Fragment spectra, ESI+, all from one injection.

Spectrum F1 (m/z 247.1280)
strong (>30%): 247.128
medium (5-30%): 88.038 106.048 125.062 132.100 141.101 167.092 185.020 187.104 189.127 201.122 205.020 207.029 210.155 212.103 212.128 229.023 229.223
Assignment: Ion formula probably C10H19N2O5+. tR 0.9 min.

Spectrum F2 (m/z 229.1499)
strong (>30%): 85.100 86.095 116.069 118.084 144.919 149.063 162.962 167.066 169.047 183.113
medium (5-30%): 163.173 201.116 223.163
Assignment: By mass alone: 85.100 C6H13+. No confident formula. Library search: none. tR 1.6 min.

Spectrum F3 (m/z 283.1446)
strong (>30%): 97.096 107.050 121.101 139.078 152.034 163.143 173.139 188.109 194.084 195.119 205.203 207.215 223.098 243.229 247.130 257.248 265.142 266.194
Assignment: By mass alone: 163.143 C7H19N2O2+, 121.101 C9H13+, 107.050 C7H7O+. No confident formula. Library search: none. tR 1.6 min.

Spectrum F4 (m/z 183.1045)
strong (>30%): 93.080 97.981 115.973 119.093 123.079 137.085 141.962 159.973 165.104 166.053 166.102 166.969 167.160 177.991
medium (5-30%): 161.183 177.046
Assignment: Likely inorganic or metal-containing ion. A better scan would help confirm this. tR 1.9 min.

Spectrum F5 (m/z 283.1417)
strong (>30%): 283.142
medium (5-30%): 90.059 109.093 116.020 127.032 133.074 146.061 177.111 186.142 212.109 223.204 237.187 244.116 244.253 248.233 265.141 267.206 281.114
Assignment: Ion formula probably C12H24KN2O3+. This ion alone may not settle the call. tR 2.0 min.

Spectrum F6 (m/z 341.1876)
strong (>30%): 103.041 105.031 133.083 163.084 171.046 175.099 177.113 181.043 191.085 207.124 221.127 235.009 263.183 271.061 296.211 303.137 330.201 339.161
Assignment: No confident formula. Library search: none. tR 2.3 min.

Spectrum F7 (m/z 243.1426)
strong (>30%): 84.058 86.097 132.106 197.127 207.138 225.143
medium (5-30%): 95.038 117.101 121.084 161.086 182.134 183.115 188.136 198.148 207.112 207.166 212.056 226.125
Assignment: Neutral losses: HCl to 207.166. By mass alone: 117.101 C5H13N2O+, 86.097 C5H12N+. Commonly read as 86.097 (leucine or isoleucine immonium), though other structures fit. No confident formula. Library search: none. tR 2.4 min.

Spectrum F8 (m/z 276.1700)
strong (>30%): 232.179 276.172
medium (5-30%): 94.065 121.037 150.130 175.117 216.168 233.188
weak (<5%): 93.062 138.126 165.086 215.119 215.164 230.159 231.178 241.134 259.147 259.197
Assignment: Ion formula probably C15H22N3O2+. A better scan would help confirm this. tR 3.3 min.
Fragment ions: 94.065 C6H8N+ | 215.119 C13H15N2O+ loss of C2H7NO | 232.179 C14H22N3+ loss of CO2 | 276.172 C15H22N3O2+ (precursor)

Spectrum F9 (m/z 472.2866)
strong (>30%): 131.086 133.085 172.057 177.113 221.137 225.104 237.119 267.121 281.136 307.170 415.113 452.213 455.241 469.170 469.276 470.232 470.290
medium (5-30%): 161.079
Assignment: By mass alone: 131.086 C10H11+. No confident formula. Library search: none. tR 3.4 min.

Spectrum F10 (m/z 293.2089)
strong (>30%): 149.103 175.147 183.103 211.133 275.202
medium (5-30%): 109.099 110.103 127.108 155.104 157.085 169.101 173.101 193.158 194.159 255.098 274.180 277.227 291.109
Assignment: Ranked ion formulas (unconfirmed): C18H29O3+ 0.78. If C18H29O3+: fragments: 275.202 C18H27O2+, 211.133 C12H19O3+, 193.158 C13H21O+, 183.103 C10H15O3+, 175.147 C13H19+, 157.085 C8H13O3+. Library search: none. tR 3.4 min.

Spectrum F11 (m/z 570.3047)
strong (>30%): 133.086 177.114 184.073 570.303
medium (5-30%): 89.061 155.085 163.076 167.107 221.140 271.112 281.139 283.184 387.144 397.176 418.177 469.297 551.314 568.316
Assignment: By mass alone: 155.085 C12H11+, 89.061 C4H9O2+. Commonly read as 89.061 (polyethylene glycol unit), though other structures fit. No confident formula. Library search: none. tR 3.5 min.

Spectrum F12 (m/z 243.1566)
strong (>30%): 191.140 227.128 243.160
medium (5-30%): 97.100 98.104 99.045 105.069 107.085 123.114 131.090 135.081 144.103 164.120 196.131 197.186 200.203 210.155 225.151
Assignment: Ion formula probably C13H23O4+. A better scan would help confirm this. Some main peaks are unassigned, so the spectrum may be mixed. tR 3.7 min.

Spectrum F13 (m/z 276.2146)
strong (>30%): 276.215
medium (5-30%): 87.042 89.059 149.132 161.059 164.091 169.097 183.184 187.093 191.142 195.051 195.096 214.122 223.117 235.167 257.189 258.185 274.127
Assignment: By mass alone: 89.059 C4H9O2+. Commonly read as 89.059 (polyethylene glycol unit), though other structures fit. No confident formula. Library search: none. tR 3.7 min.

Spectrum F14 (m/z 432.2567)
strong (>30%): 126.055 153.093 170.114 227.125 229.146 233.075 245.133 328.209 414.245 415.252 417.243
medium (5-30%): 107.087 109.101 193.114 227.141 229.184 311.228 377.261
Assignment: Neutral losses: H2O to 414.245. By mass alone: 109.101 C8H13+. No confident formula. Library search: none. tR 3.9 min.

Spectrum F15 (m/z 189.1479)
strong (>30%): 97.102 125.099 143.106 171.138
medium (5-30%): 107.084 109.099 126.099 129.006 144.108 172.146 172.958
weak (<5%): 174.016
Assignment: Likely formula C10H20O3 ([M+H]+, ion C10H21O3+). Likely class: Fatty Acyls. A better scan would help confirm this. tR 4.0 min.
Fragment ions: 97.102 C7H13+ loss of C3H8O3 | 143.106 C8H15O2+ loss of C2H6O | 171.138 C10H19O2+ loss of H2O

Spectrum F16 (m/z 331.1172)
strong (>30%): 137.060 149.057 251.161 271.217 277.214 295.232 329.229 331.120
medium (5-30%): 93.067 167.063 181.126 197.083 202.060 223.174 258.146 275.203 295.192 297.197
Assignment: Neutral losses: SO3 to 251.161. No confident formula. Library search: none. tR 4.3 min.

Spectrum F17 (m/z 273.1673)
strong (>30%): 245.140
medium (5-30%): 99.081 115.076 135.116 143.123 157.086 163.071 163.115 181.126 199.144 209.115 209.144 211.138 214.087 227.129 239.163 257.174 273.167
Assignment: Ion formula probably C14H25O5+. A better scan would help confirm this. tR 4.3 min.

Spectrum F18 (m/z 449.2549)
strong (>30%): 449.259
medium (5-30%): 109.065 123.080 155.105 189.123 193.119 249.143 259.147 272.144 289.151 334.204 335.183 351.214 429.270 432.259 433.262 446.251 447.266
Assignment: No confident formula. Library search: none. tR 4.5 min.

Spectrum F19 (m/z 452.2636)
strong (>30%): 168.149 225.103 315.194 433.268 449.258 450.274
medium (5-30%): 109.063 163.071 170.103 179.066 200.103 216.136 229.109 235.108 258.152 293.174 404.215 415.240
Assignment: No confident formula. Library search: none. tR 4.5 min.

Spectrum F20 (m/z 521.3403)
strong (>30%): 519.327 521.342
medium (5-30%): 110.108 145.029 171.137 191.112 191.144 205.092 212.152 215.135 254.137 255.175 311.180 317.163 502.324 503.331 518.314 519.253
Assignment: Neutral losses: H2O to 503.331. Ranked ion formulas (unconfirmed): C29H49N2O4S+ 0.22. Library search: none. tR 4.7 min.

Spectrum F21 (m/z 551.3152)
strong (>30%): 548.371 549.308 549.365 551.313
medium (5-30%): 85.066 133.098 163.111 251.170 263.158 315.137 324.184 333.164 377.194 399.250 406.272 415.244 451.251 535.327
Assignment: By mass alone: 85.066 C5H9O+. No confident formula. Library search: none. tR 4.8 min.

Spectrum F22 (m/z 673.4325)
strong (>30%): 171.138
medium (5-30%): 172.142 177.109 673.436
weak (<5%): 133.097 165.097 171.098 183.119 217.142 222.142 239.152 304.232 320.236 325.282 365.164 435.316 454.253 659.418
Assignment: Tentatively CCCCCCCC(=O)OCCOCCOCCOCCOCCOCCOCCOCCOCCOCCOCCOCCO (C32H64O14, [M+H]+). Likely class: Fatty Acyls. A better scan would help confirm this. tR 5.1 min.
Fragment ions: 171.138 C10H19O2+ | 673.436 C32H65O14+ (precursor)
Ranked candidates for C32H64O14 [M+H]+: 0.63 CCCCCCCC(=O)OCCOCCOCCOCCOCCOCCOCCOCCOCCOCCOCCOCCO | 0.07 CCCCC(CC)C(=O)OCCOCCOCCOCCOCCOCCOCCOCCOCCOCCOCCOCCO | 0.30 none of these

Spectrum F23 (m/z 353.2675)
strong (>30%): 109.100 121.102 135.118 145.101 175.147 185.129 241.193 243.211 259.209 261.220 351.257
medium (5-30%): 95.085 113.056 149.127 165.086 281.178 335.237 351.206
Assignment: By mass alone: 145.101 C11H13+, 135.118 C10H15+, 95.085 C7H11+. No confident formula. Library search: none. tR 5.6 min.

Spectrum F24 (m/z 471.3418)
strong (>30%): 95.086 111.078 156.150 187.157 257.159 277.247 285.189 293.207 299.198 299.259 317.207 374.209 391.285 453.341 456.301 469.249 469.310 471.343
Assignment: Ion formula probably C30H47O4+. A better scan would help confirm this. Some main peaks are unassigned, so the spectrum may be mixed. tR 5.6 min.

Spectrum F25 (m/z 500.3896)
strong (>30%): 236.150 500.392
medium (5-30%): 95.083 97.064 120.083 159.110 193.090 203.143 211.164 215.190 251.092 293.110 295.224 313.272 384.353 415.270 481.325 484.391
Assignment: Ion formula probably C28H54NO6+. A better scan would help confirm this. tR 6.4 min.

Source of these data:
Species: Homo sapiens
MS platform: maXis
Preparation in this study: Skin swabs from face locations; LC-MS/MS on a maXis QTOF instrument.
Time: day 1, 4 hours after first use
Material: facial skin swab
Treatment: Colgate facial cleanser
Project: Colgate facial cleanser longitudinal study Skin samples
